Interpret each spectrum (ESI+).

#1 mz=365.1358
++++ (over 50%) | 365.136 [C20H22NaO5+ precursor]
++ (4 to 15%) | 105.035 [C7H5O+] / 215.024
Interpretation: [M+Na]+ of C20H22O5; best candidate, uncertain: Di(propylene glycol) dibenzoate, CC(COCC(C)OC(=O)c1ccccc1)OC(=O)c1ccccc1. This ion alone may not settle the call. It comes off at 3 s.

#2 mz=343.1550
++++ (over 50%) | 105.034 [C7H5O+] / 163.076 [C10H11O2+]
++ (4 to 15%) | 106.038 / 149.061 [C9H9O2+] / 164.079
+ (up to 4%) | 150.984 / 197.016
Interpretation: [M+H]+ of C20H22O5; best candidate, uncertain: Di(propylene glycol) dibenzoate, CC(COCC(C)OC(=O)c1ccccc1)OC(=O)c1ccccc1. It comes off at 5 s.
Candidates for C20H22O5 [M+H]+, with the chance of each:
61% Di(propylene glycol) dibenzoate, CC(COCC(C)OC(=O)c1ccccc1)OC(=O)c1ccccc1
11% 2-(2-benzoyloxypropoxy)propyl benzoate, CC(COC(=O)c1ccccc1)OCC(C)OC(=O)c1ccccc1
10% 3-(3-benzoyloxypropoxy)propyl benzoate, O=C(OCCCOCCCOC(=O)c1ccccc1)c1ccccc1
9% 2-(1-benzoyloxypropan-2-yloxy)propyl benzoate, CC(COC(=O)c1ccccc1)OC(C)COC(=O)c1ccccc1
9% not listed

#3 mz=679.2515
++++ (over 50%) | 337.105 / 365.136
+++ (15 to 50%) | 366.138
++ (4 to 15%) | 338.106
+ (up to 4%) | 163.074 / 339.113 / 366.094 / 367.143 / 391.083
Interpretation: Ranked ion formulas (unconfirmed): C40H39O10+, score 0.13. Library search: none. It comes off at 8 s.

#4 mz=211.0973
++++ (over 50%) | 105.034 [C7H5O+ benzoyl]
+++ (15 to 50%) | 149.060 [C9H9O2+ from *CCOC(=O)c1ccccc1] / 199.046
++ (4 to 15%) | 77.039 [C6H5+ phenyl] / 95.050 [C6H7O+] / 106.037 / 163.023 / 181.035
+ (up to 4%) | 201.051
Interpretation: [M+H]+ of C11H14O4, probably 2-(2-Hydroxyethoxy)ethyl benzoate, O=C(OCCOCCO)c1ccccc1. Class: Benzene and substituted derivatives. A better scan would help confirm this. It comes off at 12 s.
Candidates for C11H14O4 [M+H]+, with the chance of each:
70% 2-(2-Hydroxyethoxy)ethyl benzoate, O=C(OCCOCCO)c1ccccc1
30% not listed

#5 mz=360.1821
++++ (over 50%) | 105.034 [C7H5O+] / 163.076 [C10H11O2+]
++ (4 to 15%) | 106.037 / 149.060 [C9H9O2+] / 164.079 / 215.020 / 219.055
+ (up to 4%) | 157.085
Interpretation: [M+NH4]+ of C20H22O5; best candidate, uncertain: Di(propylene glycol) dibenzoate, CC(COCC(C)OC(=O)c1ccccc1)OC(=O)c1ccccc1. It comes off at 39 s.
Candidates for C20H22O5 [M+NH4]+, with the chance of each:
63% Di(propylene glycol) dibenzoate, CC(COCC(C)OC(=O)c1ccccc1)OC(=O)c1ccccc1
14% 2-(2-benzoyloxypropoxy)propyl benzoate, CC(COC(=O)c1ccccc1)OCC(C)OC(=O)c1ccccc1
6% 2-(1-benzoyloxypropan-2-yloxy)propyl benzoate, CC(COC(=O)c1ccccc1)OC(C)COC(=O)c1ccccc1
4% 3-(3-benzoyloxypropoxy)propyl benzoate, O=C(OCCCOCCCOC(=O)c1ccccc1)c1ccccc1
13% not listed

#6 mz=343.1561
++++ (over 50%) | 105.034 [C7H5O+] / 163.076 [C10H11O2+]
++ (4 to 15%) | 106.037 / 157.085 [C8H13O3+] / 164.077 / 209.075
+ (up to 4%) | 149.061 / 177.047 / 187.027 / 197.013 / 205.019 / 215.024 / 215.065 / 231.050 / 233.071
Interpretation: [M+H]+ of C20H22O5; best candidate, uncertain: Di(propylene glycol) dibenzoate, CC(COCC(C)OC(=O)c1ccccc1)OC(=O)c1ccccc1. It comes off at 45 s.
Candidates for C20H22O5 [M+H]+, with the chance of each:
60% Di(propylene glycol) dibenzoate, CC(COCC(C)OC(=O)c1ccccc1)OC(=O)c1ccccc1
11% 2-(2-benzoyloxypropoxy)propyl benzoate, CC(COC(=O)c1ccccc1)OCC(C)OC(=O)c1ccccc1
10% 3-(3-benzoyloxypropoxy)propyl benzoate, O=C(OCCCOCCCOC(=O)c1ccccc1)c1ccccc1
9% 2-(1-benzoyloxypropan-2-yloxy)propyl benzoate, CC(COC(=O)c1ccccc1)OC(C)COC(=O)c1ccccc1
10% not listed

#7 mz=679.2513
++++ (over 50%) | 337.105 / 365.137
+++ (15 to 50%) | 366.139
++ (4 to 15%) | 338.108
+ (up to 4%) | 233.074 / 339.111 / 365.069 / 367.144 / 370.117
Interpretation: Ranked ion formulas (unconfirmed): C40H39O10+, score 0.12. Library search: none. It comes off at 45 s.

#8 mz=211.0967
++++ (over 50%) | 105.034 [C7H5O+ benzoyl] / 149.060 [C9H9O2+ from *CCOC(=O)c1ccccc1]
++ (4 to 15%) | 77.039 [C6H5+ phenyl] / 95.049 [C6H7O+] / 106.041 / 167.070 [C9H11O3+]
Interpretation: [M+H]+ of C11H14O4, probably 2-(2-Hydroxyethoxy)ethyl benzoate, O=C(OCCOCCO)c1ccccc1. Class: Benzene and substituted derivatives. It comes off at 46 s.
Candidates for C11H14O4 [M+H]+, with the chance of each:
74% 2-(2-Hydroxyethoxy)ethyl benzoate, O=C(OCCOCCO)c1ccccc1
26% not listed

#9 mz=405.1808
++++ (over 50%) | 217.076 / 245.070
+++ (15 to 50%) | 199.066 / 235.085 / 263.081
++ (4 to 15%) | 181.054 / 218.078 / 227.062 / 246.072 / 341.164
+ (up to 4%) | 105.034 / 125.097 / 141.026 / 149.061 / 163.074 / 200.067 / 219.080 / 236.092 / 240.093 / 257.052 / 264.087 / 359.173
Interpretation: Ranked ion formulas (unconfirmed): C16H29N4O6S+, score 0.08. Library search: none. It comes off at 59 s.

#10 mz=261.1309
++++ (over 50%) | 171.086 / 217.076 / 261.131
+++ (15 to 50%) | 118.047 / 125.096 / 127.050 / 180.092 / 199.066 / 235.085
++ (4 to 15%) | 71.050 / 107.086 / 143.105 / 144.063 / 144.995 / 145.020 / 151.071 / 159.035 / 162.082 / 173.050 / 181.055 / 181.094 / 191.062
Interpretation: Best ion formula, uncertain: C10H22NaO6+. This ion alone may not settle the call. It comes off at 61 s.

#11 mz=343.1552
++++ (over 50%) | 105.033 [C7H5O+] / 163.076 [C10H11O2+]
+++ (15 to 50%) | 181.085 [C10H13O3+] / 183.100
++ (4 to 15%) | 106.039 / 164.081 / 184.105
+ (up to 4%) | 149.057 / 197.013 / 215.025 / 217.072 / 267.054
Interpretation: Tentatively Di(propylene glycol) dibenzoate, CC(COCC(C)OC(=O)c1ccccc1)OC(=O)c1ccccc1 or a related isomer (C20H22O5, [M+H]+). It comes off at 65 s.
Candidates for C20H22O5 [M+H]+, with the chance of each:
31% Di(propylene glycol) dibenzoate, CC(COCC(C)OC(=O)c1ccccc1)OC(=O)c1ccccc1
20% 2-(2-benzoyloxypropoxy)propyl benzoate, CC(COC(=O)c1ccccc1)OCC(C)OC(=O)c1ccccc1
10% 3-(3-benzoyloxypropoxy)propyl benzoate, O=C(OCCCOCCCOC(=O)c1ccccc1)c1ccccc1
4% 3-(2-benzoyloxypropoxy)propyl benzoate, CC(COCCCOC(=O)c1ccccc1)OC(=O)c1ccccc1
35% not listed

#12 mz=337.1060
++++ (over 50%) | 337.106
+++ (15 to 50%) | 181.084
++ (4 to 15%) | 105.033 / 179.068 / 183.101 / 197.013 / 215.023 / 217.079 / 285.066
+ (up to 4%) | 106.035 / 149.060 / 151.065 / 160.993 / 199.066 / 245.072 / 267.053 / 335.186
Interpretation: Best ion formula, uncertain: C18H18NaO5+. It comes off at 66 s.

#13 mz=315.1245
++++ (over 50%) | 149.061 [C9H9O2+]
+++ (15 to 50%) | 105.034 [C7H5O+]
++ (4 to 15%) | 150.064
+ (up to 4%) | 106.037
Interpretation: Likely Diethylene glycol dibenzoate, O=C(OCCOCCOC(=O)c1ccccc1)c1ccccc1 or a close isomer (C18H18O5, [M+H]+). It comes off at 66 s.
Candidates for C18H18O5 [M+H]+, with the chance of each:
48% Diethylene glycol dibenzoate, O=C(OCCOCCOC(=O)c1ccccc1)c1ccccc1
52% not listed

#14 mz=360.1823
++++ (over 50%) | 105.034 [C7H5O+] / 163.076 [C10H11O2+]
++ (4 to 15%) | 106.037 / 149.060 [C9H9O2+] / 163.051 / 164.081 / 215.025
Interpretation: [M+NH4]+ of C20H22O5; best candidate, uncertain: Di(propylene glycol) dibenzoate, CC(COCC(C)OC(=O)c1ccccc1)OC(=O)c1ccccc1. Class: Benzene and substituted derivatives. It comes off at 70 s.
Candidates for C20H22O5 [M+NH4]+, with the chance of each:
62% Di(propylene glycol) dibenzoate, CC(COCC(C)OC(=O)c1ccccc1)OC(=O)c1ccccc1
14% 2-(2-benzoyloxypropoxy)propyl benzoate, CC(COC(=O)c1ccccc1)OCC(C)OC(=O)c1ccccc1
6% 2-(1-benzoyloxypropan-2-yloxy)propyl benzoate, CC(COC(=O)c1ccccc1)OC(C)COC(=O)c1ccccc1
4% 3-(3-benzoyloxypropoxy)propyl benzoate, O=C(OCCCOCCCOC(=O)c1ccccc1)c1ccccc1
14% not listed

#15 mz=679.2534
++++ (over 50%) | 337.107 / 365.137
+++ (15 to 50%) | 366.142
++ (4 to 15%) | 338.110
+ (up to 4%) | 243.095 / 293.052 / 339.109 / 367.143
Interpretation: Ranked ion formulas (unconfirmed): C40H39O10+, score 0.21. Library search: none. It comes off at 78 s.

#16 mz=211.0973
++++ (over 50%) | 105.034 [C7H5O+ benzoyl]
+++ (15 to 50%) | 149.061 [C9H9O2+ from *CCOC(=O)c1ccccc1]
++ (4 to 15%) | 77.039 [C6H5+ phenyl] / 95.048 [C6H7O+] / 131.086 [C10H11+] / 133.065 [C9H9O+] / 150.063 / 151.074
+ (up to 4%) | 106.039
Interpretation: [M+H]+ of C11H14O4, probably 2-(2-Hydroxyethoxy)ethyl benzoate, O=C(OCCOCCO)c1ccccc1. Class: Benzene and substituted derivatives. It comes off at 81 s.
Candidates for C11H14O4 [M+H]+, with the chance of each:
74% 2-(2-Hydroxyethoxy)ethyl benzoate, O=C(OCCOCCO)c1ccccc1
26% not listed

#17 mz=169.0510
++++ (over 50%) | 111.008 [C5H3O3+]
+++ (15 to 50%) | 126.033 / 141.056 [C7H9O3+]
++ (4 to 15%) | 68.997 [C3HO2+] / 81.033 [C5H5O+] / 84.960 / 109.029 [C6H5O2+] / 111.045 [C6H7O2+] / 112.012
Interpretation: [M+H]+ of C8H8O4; best candidate, uncertain: 2,6-Dimethoxyquinone, COC1=CC(=O)C=C(OC)C1=O. Class: Organooxygen compounds. It comes off at 104 s.
Candidates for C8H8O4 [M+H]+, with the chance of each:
60% 2,6-Dimethoxyquinone, COC1=CC(=O)C=C(OC)C1=O
14% 2,5-Dimethoxy-1,4-benzoquinone, COC1=CC(=O)C(OC)=CC1=O
5% 4,5-dimethoxycyclohexa-3,5-diene-1,2-dione, COC1=CC(=O)C(=O)C=C1OC
4% 3,5-dimethoxycyclohexa-3,5-diene-1,2-dione, COC1=CC(=O)C(=O)C(OC)=C1
17% not listed

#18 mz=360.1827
++++ (over 50%) | 105.034 [C7H5O+] / 163.078 [C10H11O2+]
+++ (15 to 50%) | 181.051 [C9H9O4+]
++ (4 to 15%) | 106.040 / 139.040 [C7H7O3+] / 140.051 / 153.062 / 164.081 / 182.054
Interpretation: [M+NH4]+ of C20H22O5; best candidate, uncertain: Di(propylene glycol) dibenzoate, CC(COCC(C)OC(=O)c1ccccc1)OC(=O)c1ccccc1. Class: Benzene and substituted derivatives. It comes off at 104 s.
Candidates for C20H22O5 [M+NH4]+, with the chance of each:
61% Di(propylene glycol) dibenzoate, CC(COCC(C)OC(=O)c1ccccc1)OC(=O)c1ccccc1
14% 2-(2-benzoyloxypropoxy)propyl benzoate, CC(COC(=O)c1ccccc1)OCC(C)OC(=O)c1ccccc1
6% 2-(1-benzoyloxypropan-2-yloxy)propyl benzoate, CC(COC(=O)c1ccccc1)OC(C)COC(=O)c1ccccc1
4% 3-(3-benzoyloxypropoxy)propyl benzoate, O=C(OCCCOCCCOC(=O)c1ccccc1)c1ccccc1
15% not listed

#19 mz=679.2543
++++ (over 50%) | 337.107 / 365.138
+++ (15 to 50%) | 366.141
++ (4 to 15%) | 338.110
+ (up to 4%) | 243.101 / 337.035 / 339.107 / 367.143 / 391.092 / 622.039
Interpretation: Ranked ion formulas (unconfirmed): C40H39O10+, score 0.16. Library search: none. It comes off at 107 s.

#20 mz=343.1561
++++ (over 50%) | 105.034 [C7H5O+] / 163.077 [C10H11O2+]
+++ (15 to 50%) | 181.051 [C9H9O4+]
++ (4 to 15%) | 106.037 / 164.081
+ (up to 4%) | 91.054 / 95.050 / 149.060 / 215.024 / 341.269
Interpretation: [M+H]+ of C20H22O5; best candidate, uncertain: Di(propylene glycol) dibenzoate, CC(COCC(C)OC(=O)c1ccccc1)OC(=O)c1ccccc1. Class: Benzene and substituted derivatives. It comes off at 108 s.
Candidates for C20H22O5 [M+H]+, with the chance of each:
60% Di(propylene glycol) dibenzoate, CC(COCC(C)OC(=O)c1ccccc1)OC(=O)c1ccccc1
11% 2-(2-benzoyloxypropoxy)propyl benzoate, CC(COC(=O)c1ccccc1)OCC(C)OC(=O)c1ccccc1
10% 3-(3-benzoyloxypropoxy)propyl benzoate, O=C(OCCCOCCCOC(=O)c1ccccc1)c1ccccc1
9% 2-(1-benzoyloxypropan-2-yloxy)propyl benzoate, CC(COC(=O)c1ccccc1)OC(C)COC(=O)c1ccccc1
10% not listed

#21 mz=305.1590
++++ (over 50%) | 137.061 [C8H9O2+] / 305.159 [C12H26NaO7+ precursor]
++ (4 to 15%) | 138.064
+ (up to 4%) | 105.036 / 122.036 / 123.040 / 153.072 / 181.065 / 209.061 / 213.097 / 215.026 / 227.067 / 242.091 / 258.093
Interpretation: [M+Na]+ of C12H26O7, probably Hexaethylene glycol, OCCOCCOCCOCCOCCOCCO. This ion alone may not settle the call. It comes off at 125 s.

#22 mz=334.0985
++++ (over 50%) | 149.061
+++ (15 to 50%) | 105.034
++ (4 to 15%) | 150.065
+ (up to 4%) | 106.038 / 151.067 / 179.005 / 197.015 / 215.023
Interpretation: No formula scored well. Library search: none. It comes off at 128 s.

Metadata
Organism or sample type: Homo sapiens
Mass spectrometer: maXis
Study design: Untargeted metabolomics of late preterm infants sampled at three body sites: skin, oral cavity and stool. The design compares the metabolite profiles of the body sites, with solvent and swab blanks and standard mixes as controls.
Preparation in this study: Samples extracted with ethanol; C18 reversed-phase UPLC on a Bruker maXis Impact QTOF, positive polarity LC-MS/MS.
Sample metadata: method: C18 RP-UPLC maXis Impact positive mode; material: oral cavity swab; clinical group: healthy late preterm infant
